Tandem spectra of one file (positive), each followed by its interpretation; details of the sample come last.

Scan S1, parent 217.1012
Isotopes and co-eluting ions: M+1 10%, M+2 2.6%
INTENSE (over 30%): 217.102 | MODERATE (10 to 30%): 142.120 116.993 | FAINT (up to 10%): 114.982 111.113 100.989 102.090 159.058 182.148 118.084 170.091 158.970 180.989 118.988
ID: Unassigned. Observed at 160 s. Collision energy 14.9.

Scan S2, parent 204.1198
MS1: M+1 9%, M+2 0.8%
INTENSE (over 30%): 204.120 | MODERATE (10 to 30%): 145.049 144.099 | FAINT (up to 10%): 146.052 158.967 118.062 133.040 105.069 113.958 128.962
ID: Mass differences fit C2H4O2 to 144.099. Observed at 138 s. Collision energy 14.

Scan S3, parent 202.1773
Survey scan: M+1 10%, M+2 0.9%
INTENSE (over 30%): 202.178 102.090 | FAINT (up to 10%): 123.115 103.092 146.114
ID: [M+H]+ of C11H23NO2, probably 4-Hydroxy-1-(2-hydroxyethyl)-2,2,6,6-tetramethylpiperidine, CC1(C)CC(O)CC(C)(C)N1CCO. Likely class: Piperidines. Confidence 0.71. Observed at 163 s. Collision energy 14.
Fragment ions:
- 202.178 C11H24NO2+ precursor
- 123.115 C9H15+ loss of C2H9NO2
- 102.090 C5H12NO+ loss of C6H12O
Structure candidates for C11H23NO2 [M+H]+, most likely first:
- 4-Hydroxy-1-(2-hydroxyethyl)-2,2,6,6-tetramethylpiperidine, CC1(C)CC(O)CC(C)(C)N1CCO: 0.71
- 1-(2-hydroxyethyl)-2,2,5,6-tetramethylpiperidin-4-ol, CC1C(O)CC(C)(C)N(CCO)C1C: 0.03
- something else: 0.26

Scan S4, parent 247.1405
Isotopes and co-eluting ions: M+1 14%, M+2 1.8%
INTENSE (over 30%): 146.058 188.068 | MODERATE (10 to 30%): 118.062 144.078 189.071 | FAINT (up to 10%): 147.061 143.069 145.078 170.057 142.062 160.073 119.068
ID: Mass differences fit C3H9N to 188.068. Observed at 178 s. Collision energy 17.

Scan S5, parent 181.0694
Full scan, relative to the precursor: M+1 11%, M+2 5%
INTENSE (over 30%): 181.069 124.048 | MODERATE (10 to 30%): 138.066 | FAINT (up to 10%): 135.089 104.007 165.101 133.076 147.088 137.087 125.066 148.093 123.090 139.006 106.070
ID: Not annotated. Observed at 153 s. Collision energy 12.

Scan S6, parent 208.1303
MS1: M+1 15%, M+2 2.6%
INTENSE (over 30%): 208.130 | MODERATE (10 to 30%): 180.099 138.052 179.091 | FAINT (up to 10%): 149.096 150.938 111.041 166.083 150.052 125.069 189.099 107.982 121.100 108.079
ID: Mass differences fit C2H4 to 180.099, C3H6 to 166.083. Small ions: 121.100 C9H13+. Observed at 139 s. Collision energy 14.

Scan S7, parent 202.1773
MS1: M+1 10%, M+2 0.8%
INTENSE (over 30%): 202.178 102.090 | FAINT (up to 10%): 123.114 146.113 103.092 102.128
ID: [M+H]+ of C11H23NO2, probably 4-Hydroxy-1-(2-hydroxyethyl)-2,2,6,6-tetramethylpiperidine, CC1(C)CC(O)CC(C)(C)N1CCO. Likely class: Piperidines. Confidence 0.71. Observed at 174 s. Collision energy 14.
Fragment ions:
- 202.178 C11H24NO2+ precursor
- 102.090 C5H12NO+ loss of C6H12O
Structure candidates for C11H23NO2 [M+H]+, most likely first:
- 4-Hydroxy-1-(2-hydroxyethyl)-2,2,6,6-tetramethylpiperidine, CC1(C)CC(O)CC(C)(C)N1CCO: 0.71
- 1-(2-hydroxyethyl)-2,2,5,6-tetramethylpiperidin-4-ol, CC1C(O)CC(C)(C)N(CCO)C1C: 0.03
- something else: 0.26

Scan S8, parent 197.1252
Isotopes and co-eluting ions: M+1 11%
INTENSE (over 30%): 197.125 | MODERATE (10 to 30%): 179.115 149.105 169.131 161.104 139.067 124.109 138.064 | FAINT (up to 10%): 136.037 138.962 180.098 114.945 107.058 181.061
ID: Mass differences fit NH3 to 180.098, H2O to 179.115, CO to 169.131, 2 H2O to 161.104. Small ions: 138.064 C6H8N3O+. Observed at 152 s. Collision energy 13.

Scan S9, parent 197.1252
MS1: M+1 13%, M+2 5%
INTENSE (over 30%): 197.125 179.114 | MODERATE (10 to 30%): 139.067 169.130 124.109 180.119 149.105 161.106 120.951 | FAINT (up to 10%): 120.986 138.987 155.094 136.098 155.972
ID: Mass differences fit H2O to 179.114, CO to 169.130. Small ions: 149.105 C9H13N2+. Observed at 160 s. Collision energy 13.

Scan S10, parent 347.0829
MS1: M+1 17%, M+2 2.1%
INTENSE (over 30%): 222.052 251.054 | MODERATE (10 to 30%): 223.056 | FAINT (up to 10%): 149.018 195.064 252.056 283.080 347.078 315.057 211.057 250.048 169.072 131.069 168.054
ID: [M+H]+ of C16H14N2O7; a weak lead is COC(=O)c1c(C)nc(CO)c(C(=O)O)c1-c1ccccc1[N+](=O)[O-] or something close to it. Likely class: Benzene and substituted derivatives. Confidence 0.52. Observed at 143 s. Collision energy 25.3.
Fragment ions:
- 251.054 C12H11O6+ loss of C4H4N2O
- 222.052 C14H8NO2+ loss of C2H7NO5
- 195.064 C10H11O4+ loss of C6H4N2O3
- 149.018 C3H5N2O5+ loss of C13H10O2
Structure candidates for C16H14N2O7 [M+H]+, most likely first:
- COC(=O)c1c(C)nc(CO)c(C(=O)O)c1-c1ccccc1[N+](=O)[O-]: 0.35
- COC(=O)c1c(C)nc(CO)c(C(=O)O)c1-c1cccc([N+](=O)[O-])c1 (in silico): 0.04
- something else: 0.61

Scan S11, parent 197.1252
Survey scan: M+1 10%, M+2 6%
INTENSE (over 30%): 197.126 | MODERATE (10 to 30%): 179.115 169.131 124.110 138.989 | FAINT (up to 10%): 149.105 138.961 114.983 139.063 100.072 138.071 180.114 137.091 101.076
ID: Mass differences fit H2O to 179.115, CO to 169.131. Small ions: 124.110 C8H14N+. Observed at 171 s. Collision energy 13.

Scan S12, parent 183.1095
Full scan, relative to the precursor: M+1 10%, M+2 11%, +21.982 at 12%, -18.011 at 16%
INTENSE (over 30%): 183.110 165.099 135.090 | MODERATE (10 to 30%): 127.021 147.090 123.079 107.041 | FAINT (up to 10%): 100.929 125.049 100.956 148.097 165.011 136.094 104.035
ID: Mass differences fit H2O to 165.099. Small ions: 135.090 C8H11N2+. Observed at 157 s. Collision energy 12.

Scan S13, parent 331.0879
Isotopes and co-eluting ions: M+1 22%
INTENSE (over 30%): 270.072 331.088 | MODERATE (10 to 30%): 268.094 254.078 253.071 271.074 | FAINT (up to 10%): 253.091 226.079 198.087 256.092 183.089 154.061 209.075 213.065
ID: Tentatively COC(=O)c1c(C)nc(C)c(C(=O)O)c1-c1ccccc1[N+](=O)[O-] (C16H14N2O6, [M+H]+). Confidence 0.69. Observed at 175 s. Collision energy 24.
Fragment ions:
- 331.088 C16H15N2O6+ precursor
- 270.072 C15H12NO4+ loss of CH3NO2
- 254.078 C15H12NO3+ loss of CH3NO3
- 253.071 C15H11NO3+•
- 213.065 C12H9N2O2+ loss of C4H6O4
- 183.089 C12H11N2+ loss of C4H4O6
Structure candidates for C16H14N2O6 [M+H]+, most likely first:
- COC(=O)c1c(C)nc(C)c(C(=O)O)c1-c1ccccc1[N+](=O)[O-]: 0.69
- something else: 0.31

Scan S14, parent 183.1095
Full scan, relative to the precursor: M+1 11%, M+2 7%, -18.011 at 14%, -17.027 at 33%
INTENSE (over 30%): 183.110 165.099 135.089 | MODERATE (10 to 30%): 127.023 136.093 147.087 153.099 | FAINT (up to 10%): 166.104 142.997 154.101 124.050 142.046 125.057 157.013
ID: Mass differences fit H2O to 165.099, CH2O to 153.099, 2 H2O to 147.087. Observed at 148 s. Collision energy 12.

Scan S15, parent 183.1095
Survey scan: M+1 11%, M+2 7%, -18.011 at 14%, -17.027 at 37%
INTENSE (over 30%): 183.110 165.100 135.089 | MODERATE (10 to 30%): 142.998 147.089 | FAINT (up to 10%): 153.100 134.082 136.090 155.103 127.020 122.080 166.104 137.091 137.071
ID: Mass differences fit H2O to 165.100, CH2O to 153.100, 2 H2O to 147.089. Small ions: 122.080 C4H12NO3+. Observed at 139 s. Collision energy 12.

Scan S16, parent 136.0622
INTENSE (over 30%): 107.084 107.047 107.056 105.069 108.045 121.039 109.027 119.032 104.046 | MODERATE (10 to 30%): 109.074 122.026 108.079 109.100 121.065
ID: No annotation. Observed at 179 s. Collision energy 8.

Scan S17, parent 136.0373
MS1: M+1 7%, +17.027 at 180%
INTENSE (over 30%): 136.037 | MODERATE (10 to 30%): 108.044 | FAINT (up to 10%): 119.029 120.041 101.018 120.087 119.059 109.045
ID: Small ions: 108.044 C6H6NO+. Observed at 147 s. Collision energy 8.

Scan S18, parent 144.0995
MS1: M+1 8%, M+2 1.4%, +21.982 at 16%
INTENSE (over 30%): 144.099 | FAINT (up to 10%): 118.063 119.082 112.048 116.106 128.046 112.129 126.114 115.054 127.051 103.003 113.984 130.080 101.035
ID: Mass differences fit CO to 116.106. Observed at 164 s. Collision energy 9.

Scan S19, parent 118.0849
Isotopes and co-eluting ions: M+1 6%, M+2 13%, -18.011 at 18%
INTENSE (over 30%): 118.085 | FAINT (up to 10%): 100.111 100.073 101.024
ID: Best ion formula, uncertain: C5H12NO2+. Observed at 160 s. Collision energy 7.

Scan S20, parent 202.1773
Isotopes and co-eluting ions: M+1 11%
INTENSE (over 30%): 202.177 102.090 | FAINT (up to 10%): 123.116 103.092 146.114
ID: [M+H]+ of C11H23NO2; a weak lead is 4-Hydroxy-1-(2-hydroxyethyl)-2,2,6,6-tetramethylpiperidine, CC1(C)CC(O)CC(C)(C)N1CCO or something close to it. Likely class: Piperidines. Confidence 0.60. Observed at 155 s. Collision energy 14.
Fragment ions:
- 202.177 C11H24NO2+ precursor
- 123.116 C9H15+ loss of C2H9NO2
- 102.090 C5H12NO+ loss of C6H12O
Structure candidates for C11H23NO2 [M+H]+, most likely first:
- 4-Hydroxy-1-(2-hydroxyethyl)-2,2,6,6-tetramethylpiperidine, CC1(C)CC(O)CC(C)(C)N1CCO: 0.47
- 1-(2-hydroxyethyl)-2,2,5,6-tetramethylpiperidin-4-ol, CC1C(O)CC(C)(C)N(CCO)C1C: 0.04
- 1-hydroxy-2,2,6-trimethyl-6-propylpiperidin-4-ol, CCCC1(C)CC(O)CC(C)(C)N1O: 0.04
- something else: 0.45

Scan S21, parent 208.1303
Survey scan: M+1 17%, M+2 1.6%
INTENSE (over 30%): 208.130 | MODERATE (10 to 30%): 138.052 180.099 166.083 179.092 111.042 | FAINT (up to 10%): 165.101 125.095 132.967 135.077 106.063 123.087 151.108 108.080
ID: Mass differences fit C2H4 to 180.099, C3H6 to 166.083. Small ions: 165.101 C9H13N2O+, 108.080 C7H10N+. Observed at 147 s. Collision energy 14.

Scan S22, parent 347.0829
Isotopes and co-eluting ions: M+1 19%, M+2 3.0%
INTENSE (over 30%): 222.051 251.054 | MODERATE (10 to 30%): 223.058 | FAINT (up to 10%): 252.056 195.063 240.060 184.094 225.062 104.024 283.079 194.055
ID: [M+H]+ of C16H14N2O7; a weak lead is COC(=O)c1c(C)nc(CO)c(C(=O)O)c1-c1ccccc1[N+](=O)[O-] or something close to it. Likely class: Benzene and substituted derivatives. Confidence 0.52. Observed at 170 s. Collision energy 25.3.
Fragment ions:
- 251.054 C12H11O6+ loss of C4H4N2O
- 223.058 C11H11O5+ loss of C5H4N2O2
- 222.051 C11H10O5+•
- 195.063 C10H11O4+ loss of C6H4N2O3
Structure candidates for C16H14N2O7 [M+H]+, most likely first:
- COC(=O)c1c(C)nc(CO)c(C(=O)O)c1-c1ccccc1[N+](=O)[O-]: 0.35
- COC(=O)c1c(C)nc(CO)c(C(=O)O)c1-c1cccc([N+](=O)[O-])c1 (in silico): 0.04
- something else: 0.61

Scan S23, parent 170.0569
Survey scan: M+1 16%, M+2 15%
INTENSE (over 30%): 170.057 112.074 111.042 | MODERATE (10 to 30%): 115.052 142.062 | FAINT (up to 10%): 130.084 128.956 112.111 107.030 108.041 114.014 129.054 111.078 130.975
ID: Mass differences fit CO to 142.062. Observed at 180 s. Collision energy 11.

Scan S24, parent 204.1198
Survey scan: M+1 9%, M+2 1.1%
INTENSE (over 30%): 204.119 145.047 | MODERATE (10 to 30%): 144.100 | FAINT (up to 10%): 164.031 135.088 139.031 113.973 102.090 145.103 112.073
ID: Mass differences fit C3H9N to 145.047, C2H4O2 to 144.100. Observed at 147 s. Collision energy 14.

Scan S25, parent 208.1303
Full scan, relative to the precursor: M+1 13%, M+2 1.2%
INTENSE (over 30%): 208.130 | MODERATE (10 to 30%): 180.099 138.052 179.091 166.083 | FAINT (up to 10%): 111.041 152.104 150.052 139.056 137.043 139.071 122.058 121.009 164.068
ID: Mass differences fit C2H4 to 180.099, C3H6 to 166.083. Observed at 174 s. Collision energy 14.

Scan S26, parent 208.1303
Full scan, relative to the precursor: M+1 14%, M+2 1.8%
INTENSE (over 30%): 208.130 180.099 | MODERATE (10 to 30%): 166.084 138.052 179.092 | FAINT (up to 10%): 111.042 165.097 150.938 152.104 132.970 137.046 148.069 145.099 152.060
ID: Mass differences fit C2H4 to 180.099, C3H6 to 166.084. Small ions: 145.099 C11H13+. Observed at 163 s. Collision energy 14.

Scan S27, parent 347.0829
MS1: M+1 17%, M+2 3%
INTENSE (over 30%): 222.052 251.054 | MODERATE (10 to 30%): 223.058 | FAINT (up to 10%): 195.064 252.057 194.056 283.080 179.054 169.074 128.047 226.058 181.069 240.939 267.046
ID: [M+H]+ of C16H14N2O7; a weak lead is COC(=O)c1c(C)nc(CO)c(C(=O)O)c1-c1ccccc1[N+](=O)[O-] or something close to it. Likely class: Benzene and substituted derivatives. Confidence 0.52. Observed at 160 s. Collision energy 25.3.
Fragment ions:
- 251.054 C12H11O6+ loss of C4H4N2O
- 222.052 C14H8NO2+ loss of C2H7NO5
- 195.064 C10H11O4+ loss of C6H4N2O3
Structure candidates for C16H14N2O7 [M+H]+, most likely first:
- COC(=O)c1c(C)nc(CO)c(C(=O)O)c1-c1ccccc1[N+](=O)[O-]: 0.35
- COC(=O)c1c(C)nc(CO)c(C(=O)O)c1-c1cccc([N+](=O)[O-])c1 (in silico): 0.04
- something else: 0.61

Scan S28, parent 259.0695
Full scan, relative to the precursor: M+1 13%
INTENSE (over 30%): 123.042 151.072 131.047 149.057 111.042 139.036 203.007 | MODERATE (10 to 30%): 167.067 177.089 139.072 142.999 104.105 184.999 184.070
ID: Mass differences fit C4H8 to 203.007. Observed at 179 s. Collision energy 18.

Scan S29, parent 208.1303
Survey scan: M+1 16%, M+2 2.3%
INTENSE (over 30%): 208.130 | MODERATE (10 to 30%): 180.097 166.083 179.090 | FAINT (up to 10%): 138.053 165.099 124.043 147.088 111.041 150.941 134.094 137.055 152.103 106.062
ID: Best ion formula, uncertain: C12H18NO2+. This spectrum alone may not be enough to confirm it. Observed at 155 s. Collision energy 14.

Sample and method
Source: Homo sapiens
Acquired on: Agilent 6550 QTOF
This injection: method: RPLC positive mode; material: follicular fluid; clinical group: unexplained infertility; fertility status: UI; sample source: Follicular fluid
Title: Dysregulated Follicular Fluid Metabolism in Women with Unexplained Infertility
